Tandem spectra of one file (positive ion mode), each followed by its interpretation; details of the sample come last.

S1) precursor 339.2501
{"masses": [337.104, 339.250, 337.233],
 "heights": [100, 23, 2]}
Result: Best ion formula, uncertain: C18H36NaO4+. This scan alone may not settle the call. Some main peaks are unassigned, so the spectrum may be mixed. RT 5.5 min.

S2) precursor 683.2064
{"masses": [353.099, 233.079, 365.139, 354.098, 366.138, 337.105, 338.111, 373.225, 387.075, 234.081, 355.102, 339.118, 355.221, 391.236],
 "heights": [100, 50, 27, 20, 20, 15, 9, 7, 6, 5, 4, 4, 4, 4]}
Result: Best ion formula, uncertain: C36H36NaO12+. This scan alone may not settle the call. Confidence 0.80. RT 5.5 min.

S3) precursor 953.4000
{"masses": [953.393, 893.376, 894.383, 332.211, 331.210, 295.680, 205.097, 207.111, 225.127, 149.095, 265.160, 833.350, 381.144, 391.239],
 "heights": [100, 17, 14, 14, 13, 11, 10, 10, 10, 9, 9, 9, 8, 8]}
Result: Neutral losses: C2H4O2 to 893.376. Best ion formula, uncertain: C44H66NaO21+. This scan alone may not settle the call. Confidence 0.82. RT 5.2 min.

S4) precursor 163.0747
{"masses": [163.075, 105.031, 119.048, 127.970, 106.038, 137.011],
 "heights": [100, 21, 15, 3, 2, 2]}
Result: Ion formula C10H11O2+; adduct and structure open. This scan alone may not settle the call. RT 5.6 min.

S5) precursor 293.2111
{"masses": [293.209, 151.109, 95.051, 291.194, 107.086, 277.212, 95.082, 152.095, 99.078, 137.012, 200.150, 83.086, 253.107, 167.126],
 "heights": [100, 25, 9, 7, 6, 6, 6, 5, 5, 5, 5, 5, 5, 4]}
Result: Best ion formula, uncertain: C18H29O3+. RT 5.5 min.

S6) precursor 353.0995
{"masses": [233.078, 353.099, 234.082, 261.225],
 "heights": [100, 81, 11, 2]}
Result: Ion C18H18NaO6+, likely [M+Na]+ of C18H18O6; structure open. Confidence 0.90. RT 5.4 min.
Chance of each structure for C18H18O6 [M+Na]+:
22% O=C(OCCOCCOC(=O)c1ccccc1O)c1ccccc1 (in silico)
78% something else

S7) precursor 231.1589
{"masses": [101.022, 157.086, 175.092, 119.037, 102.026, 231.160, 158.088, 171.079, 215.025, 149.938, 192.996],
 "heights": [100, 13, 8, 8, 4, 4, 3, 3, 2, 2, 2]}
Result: Ion formula C12H23O4+; adduct and structure open. This scan alone may not settle the call. RT 5.6 min.

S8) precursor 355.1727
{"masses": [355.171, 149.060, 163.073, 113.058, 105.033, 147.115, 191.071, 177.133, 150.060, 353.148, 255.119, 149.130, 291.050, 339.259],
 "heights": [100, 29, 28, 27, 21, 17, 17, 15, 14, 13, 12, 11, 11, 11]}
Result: Best ion formula, uncertain: C16H28NaO7+. RT 5.2 min.

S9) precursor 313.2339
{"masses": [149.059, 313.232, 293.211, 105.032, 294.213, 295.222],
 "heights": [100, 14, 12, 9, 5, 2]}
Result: Best ion formula, uncertain: C16H34NaO4+. Another ion of the same compound would help confirm this. RT 5.5 min.

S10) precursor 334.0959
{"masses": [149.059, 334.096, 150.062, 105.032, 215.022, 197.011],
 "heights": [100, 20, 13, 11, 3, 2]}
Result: No confident formula. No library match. RT 5.3 min.

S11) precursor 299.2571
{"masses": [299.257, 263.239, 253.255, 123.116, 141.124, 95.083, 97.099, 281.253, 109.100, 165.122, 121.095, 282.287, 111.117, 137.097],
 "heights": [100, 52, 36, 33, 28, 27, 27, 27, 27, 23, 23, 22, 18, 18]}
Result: Ion formula C18H35O3+; adduct and structure open. RT 5.3 min.

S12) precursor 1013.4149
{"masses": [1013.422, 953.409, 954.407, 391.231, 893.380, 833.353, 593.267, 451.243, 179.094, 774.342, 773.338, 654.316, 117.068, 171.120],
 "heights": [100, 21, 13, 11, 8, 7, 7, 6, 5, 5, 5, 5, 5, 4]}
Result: Neutral losses: C6H12O6 to 833.353. Best ion formula, uncertain: C46H70NaO23+. This scan alone may not settle the call. Confidence 0.79. RT 5.2 min.

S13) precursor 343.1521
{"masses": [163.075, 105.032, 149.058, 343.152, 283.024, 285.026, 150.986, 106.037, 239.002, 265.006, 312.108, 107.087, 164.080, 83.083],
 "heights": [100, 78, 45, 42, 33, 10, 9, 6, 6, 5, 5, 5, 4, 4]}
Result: Best ion formula, uncertain: C19H20N4NaO+. RT 5.4 min.

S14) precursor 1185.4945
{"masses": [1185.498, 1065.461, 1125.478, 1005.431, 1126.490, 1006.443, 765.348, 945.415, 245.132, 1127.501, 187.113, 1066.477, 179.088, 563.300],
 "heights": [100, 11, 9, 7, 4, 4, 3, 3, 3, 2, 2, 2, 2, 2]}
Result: Neutral losses: C6H12O6 to 1005.431. No confident formula. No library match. RT 5.5 min.

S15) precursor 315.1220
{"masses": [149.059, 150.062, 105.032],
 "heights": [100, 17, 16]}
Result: [M+H]+ of C18H18O5; best candidate, uncertain: Diethylene glycol dibenzoate, O=C(OCCOCCOC(=O)c1ccccc1)c1ccccc1. Confidence 0.62. RT 5.3 min.
Chance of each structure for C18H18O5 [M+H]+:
62% Diethylene glycol dibenzoate, O=C(OCCOCCOC(=O)c1ccccc1)c1ccccc1
38% something else

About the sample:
Sample origin: Homo sapiens
Acquired on: maXis
Preparation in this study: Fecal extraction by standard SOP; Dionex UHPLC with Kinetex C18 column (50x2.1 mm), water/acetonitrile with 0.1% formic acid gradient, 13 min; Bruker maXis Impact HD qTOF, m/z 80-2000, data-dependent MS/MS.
Run details: material: feces
Study: Danone fermentation study
Keywords: fecal, fermentation, fermented foods
Accession: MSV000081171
